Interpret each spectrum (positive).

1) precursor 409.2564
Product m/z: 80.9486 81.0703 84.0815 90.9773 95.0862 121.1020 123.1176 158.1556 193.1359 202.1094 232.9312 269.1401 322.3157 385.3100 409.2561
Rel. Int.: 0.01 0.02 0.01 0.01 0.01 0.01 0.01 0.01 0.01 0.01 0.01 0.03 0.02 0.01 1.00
Low-mass fragments fit 123.1176 C9H15+, 121.1020 C9H13+, 95.0862 C7H11+, 84.0815 C5H10N+, 81.0703 C6H9+. No confident formula. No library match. RT = 269 s

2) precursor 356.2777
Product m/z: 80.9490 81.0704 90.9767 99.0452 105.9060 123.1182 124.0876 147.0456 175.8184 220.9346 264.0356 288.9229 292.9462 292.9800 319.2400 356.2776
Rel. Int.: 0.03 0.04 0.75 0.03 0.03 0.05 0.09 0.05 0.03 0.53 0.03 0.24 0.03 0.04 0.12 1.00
Ion formula probably C20H38NO4+. This scan alone may not settle the call. Much of the strong signal is not assigned to this ion. RT = 270 s

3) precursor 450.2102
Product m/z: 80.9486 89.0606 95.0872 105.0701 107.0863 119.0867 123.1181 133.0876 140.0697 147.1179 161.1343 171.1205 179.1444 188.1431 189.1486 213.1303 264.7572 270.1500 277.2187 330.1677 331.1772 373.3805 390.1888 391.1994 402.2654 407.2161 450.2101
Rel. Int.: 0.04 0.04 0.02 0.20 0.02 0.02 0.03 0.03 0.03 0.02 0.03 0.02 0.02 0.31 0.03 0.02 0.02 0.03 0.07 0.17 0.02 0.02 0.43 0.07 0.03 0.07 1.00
Losses from the precursor: C2H4O2 to 390.1888. Low-mass fragments fit 105.0701 C8H9+, 89.0606 C4H9O2+. No confident formula. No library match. RT = 270 s

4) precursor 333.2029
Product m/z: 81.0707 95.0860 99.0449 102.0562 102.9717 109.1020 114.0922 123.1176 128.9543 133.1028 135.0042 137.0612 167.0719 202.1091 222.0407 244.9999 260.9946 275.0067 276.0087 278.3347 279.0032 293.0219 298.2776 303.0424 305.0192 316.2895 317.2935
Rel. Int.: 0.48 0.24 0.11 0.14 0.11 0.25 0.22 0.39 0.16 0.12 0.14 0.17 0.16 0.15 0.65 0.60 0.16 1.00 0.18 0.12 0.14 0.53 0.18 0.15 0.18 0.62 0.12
Low-mass fragments fit 123.1176 C9H15+, 114.0922 C6H12NO+, 109.1020 C8H13+, 99.0449 C5H7O2+, 95.0860 C7H11+, 81.0707 C6H9+. No confident formula. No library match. RT = 272 s

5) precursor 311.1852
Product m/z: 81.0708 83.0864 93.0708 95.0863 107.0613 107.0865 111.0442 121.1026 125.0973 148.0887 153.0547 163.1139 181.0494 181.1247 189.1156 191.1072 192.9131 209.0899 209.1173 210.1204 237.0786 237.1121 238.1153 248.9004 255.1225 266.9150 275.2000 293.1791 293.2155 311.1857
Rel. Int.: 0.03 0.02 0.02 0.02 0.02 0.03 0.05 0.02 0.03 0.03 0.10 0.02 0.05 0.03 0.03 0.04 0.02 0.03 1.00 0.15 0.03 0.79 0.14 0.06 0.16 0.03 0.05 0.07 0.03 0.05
ion: - - - - - - [C6H7O2+] - - - [C8H9O3+] - [C9H9O4+] - - [C12H15O2+] - - [C12H17O3+] - - [C13H17O4+ (loss of C4H10O)] - - [C13H19O5+ (loss of C4H8)] - - - - [C17H27O5+ (precursor)]
Ion C17H27O5+, likely [M+H]+ of C17H26O5; structure open. Confidence 0.87. RT = 273 s

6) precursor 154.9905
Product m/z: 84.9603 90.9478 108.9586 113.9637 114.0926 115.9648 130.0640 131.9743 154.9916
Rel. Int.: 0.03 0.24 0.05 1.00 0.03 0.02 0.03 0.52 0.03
Reads as inorganic or metal-containing ion. Confidence 0.80. RT = 273 s

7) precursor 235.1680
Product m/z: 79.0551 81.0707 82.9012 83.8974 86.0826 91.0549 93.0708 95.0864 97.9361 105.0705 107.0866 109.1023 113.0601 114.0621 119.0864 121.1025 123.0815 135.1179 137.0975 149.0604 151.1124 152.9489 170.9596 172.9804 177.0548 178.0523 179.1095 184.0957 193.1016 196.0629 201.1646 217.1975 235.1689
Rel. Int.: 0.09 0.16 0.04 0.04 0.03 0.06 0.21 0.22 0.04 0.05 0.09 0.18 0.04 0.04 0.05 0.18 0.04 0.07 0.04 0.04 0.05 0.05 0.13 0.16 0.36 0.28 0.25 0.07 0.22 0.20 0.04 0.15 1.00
Ion formula C15H23O2+; adduct and structure open. This scan alone may not settle the call. RT = 275 s

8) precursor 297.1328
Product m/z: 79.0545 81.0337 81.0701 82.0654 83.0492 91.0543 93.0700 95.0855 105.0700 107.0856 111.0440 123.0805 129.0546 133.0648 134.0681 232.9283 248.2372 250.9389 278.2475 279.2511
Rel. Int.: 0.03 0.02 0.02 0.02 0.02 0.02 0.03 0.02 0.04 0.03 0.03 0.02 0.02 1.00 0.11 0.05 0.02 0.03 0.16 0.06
ion: - - - - - - - - [C8H9+] - - - - [C9H9O+] - - - - - -
Ion formula probably C15H21O6+. Confidence 0.87. RT = 275 s

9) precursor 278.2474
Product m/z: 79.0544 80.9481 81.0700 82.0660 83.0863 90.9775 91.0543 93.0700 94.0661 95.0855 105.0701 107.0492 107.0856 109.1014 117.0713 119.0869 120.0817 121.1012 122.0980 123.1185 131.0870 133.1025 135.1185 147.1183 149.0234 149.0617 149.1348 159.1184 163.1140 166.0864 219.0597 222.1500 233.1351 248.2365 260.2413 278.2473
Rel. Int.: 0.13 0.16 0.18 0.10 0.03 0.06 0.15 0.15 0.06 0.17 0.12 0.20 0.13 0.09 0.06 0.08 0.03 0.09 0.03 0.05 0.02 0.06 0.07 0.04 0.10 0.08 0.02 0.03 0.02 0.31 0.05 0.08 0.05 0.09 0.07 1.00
ion: [C6H7+] - [C6H9+] [C5H8N+] [C6H11+] - [C7H7+] [C7H9+] [C6H8N+] [C7H11+] [C8H9+] [C7H7O+] [C8H11+] [C8H13+] - - [C8H10N+] [C9H13+] - - - - - - - - - - - - - - - [C17H30N+ (loss of CH2O)] - [C18H32NO+ (precursor)]
Ion formula C18H32NO+; adduct and structure open. This scan alone may not settle the call. Confidence 0.95. RT = 277 s.
Candidates for C18H31NO [M+H]+, with the chance of each: Lepadin B, CCCCC=CC=CC1CCCC2NC(C)C(O)CC12, p=8%; other, p=92%

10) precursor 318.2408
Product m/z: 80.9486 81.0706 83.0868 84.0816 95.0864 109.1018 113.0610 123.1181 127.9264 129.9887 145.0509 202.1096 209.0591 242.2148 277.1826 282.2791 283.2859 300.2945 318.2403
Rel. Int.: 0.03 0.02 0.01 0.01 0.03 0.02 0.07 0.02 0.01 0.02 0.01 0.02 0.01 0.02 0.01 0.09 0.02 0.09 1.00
Low-mass fragments fit 109.1018 C8H13+, 95.0864 C7H11+, 84.0816 C5H10N+, 81.0706 C6H9+. No confident formula. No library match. RT = 277 s

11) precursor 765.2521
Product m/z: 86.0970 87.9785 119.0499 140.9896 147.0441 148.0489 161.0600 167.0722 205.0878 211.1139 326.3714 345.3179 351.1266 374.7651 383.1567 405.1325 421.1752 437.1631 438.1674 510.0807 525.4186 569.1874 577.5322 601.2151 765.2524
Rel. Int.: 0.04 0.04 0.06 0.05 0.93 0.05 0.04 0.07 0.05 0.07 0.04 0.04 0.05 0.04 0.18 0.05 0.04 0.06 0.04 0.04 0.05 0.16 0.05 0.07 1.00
ion: - - [C8H7O+] - [C9H7O2+] - [C10H9O2+] - - - - - [C12H24NaO10+] - [C15H27O11+] - - - - - - - - - [C41H42NaO13+ (precursor)]
Ion formula probably C41H42NaO13+. Another ion of the same compound would help confirm this. Confidence 0.80. RT = 277 s

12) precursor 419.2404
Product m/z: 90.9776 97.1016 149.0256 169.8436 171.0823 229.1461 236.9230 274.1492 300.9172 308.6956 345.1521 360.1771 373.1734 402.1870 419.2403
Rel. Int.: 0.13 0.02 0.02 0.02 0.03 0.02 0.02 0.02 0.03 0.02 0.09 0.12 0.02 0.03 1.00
Ion formula probably C22H36NaO6+. Another ion of the same compound would help confirm this. RT = 278 s

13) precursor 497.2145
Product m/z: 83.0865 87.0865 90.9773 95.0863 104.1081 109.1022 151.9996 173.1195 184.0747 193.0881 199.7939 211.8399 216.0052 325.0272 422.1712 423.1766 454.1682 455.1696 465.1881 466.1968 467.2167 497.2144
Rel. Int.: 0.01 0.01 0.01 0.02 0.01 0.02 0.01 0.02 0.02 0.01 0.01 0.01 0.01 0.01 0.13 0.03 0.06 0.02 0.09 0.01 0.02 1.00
ion: [C6H11+] - - [C7H11+] - [C8H13+] - - - - - - - - - - - - [C25H30NaO7+ (loss of CH4O)] - - [C26H34NaO8+ (precursor)]
Ion C26H34NaO8+, likely [M+Na]+ of C26H34O8; structure open. This scan alone may not settle the call. Confidence 0.71. RT = 278 s

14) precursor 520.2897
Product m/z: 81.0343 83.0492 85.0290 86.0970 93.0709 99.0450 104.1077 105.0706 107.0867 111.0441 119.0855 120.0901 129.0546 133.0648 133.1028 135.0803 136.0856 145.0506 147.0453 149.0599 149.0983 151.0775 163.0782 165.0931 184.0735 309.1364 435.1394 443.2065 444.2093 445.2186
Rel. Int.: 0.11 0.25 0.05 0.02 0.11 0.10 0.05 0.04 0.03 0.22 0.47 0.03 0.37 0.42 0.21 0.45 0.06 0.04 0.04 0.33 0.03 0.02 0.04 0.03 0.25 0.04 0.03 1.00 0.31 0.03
ion: [C5H5O+] [C5H7O+] [C4H5O2+] - [C7H9+] [C5H7O2+] - - - [C6H7O2+] [C9H11+] - [C6H9O3+] [C9H9O+] - [C9H11O+] - [C6H9O4+] - [C9H9O2+] - - - - [C9H12O4+•] - - [C25H31O7+ (loss of C3H11NO)] - -
Ion C28H42NO8+, likely [M+NH4]+ of C28H38O8; structure open. Confidence 0.77. RT = 279 s

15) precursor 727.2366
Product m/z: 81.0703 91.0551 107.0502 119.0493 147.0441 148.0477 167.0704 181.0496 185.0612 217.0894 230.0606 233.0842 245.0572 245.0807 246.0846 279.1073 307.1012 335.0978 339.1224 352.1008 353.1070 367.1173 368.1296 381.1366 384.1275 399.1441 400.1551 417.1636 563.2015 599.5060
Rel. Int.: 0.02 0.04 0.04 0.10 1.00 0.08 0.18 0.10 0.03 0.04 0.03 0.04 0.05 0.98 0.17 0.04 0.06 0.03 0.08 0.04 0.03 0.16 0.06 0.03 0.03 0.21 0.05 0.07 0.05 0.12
ion: - - [C7H7O+] [C8H7O+] [C9H7O2+] - [C9H11O3+] [C9H9O4+] - - - - - [C14H13O4+] - - [C12H19O9+] - [C20H19O5+] - - [C21H19O6+] - - - [C22H23O7+] - - - -
Ion C40H39O13+, likely [M+H]+ of C40H38O13; structure open. Confidence 0.74. RT = 280 s.
Candidates for C40H38O13 [M+H]+, with the chance of each: COc1cc(C2OC(c3cc(OC)c(O)c(OC)c3)C(COC(=O)C=Cc3ccc(O)cc3)C2COC(=O)C=Cc2ccc(O)cc2)cc(C=O)c1O, p=10%; other, p=90%

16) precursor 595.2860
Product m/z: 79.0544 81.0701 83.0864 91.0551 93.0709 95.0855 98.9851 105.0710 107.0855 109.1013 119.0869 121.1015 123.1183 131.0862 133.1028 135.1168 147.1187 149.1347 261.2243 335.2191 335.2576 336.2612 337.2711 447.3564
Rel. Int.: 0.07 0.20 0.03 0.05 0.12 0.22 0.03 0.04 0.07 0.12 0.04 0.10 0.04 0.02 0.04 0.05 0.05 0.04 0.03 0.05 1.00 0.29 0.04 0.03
ion: [C6H7+] [C6H9+] - [C7H7+] [C7H9+] [C7H11+] - - [C8H11+] [C8H13+] - [C9H13+] - - - [C10H15+] - - - - [C21H35O3+] - - -
Probably LPI 18:3, C27H47O12P, as [M+H]+. Confidence 0.73. RT = 280 s

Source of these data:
Source: Zea mays with Bacillus subtilis
Mass spectrometer: Q-Exactive
Preparation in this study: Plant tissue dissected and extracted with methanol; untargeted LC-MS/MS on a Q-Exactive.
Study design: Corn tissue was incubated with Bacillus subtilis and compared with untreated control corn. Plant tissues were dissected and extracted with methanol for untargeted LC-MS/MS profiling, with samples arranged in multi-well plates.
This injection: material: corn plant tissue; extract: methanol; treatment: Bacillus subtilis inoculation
Study: Corn-Bacillus Interaction V
Keywords: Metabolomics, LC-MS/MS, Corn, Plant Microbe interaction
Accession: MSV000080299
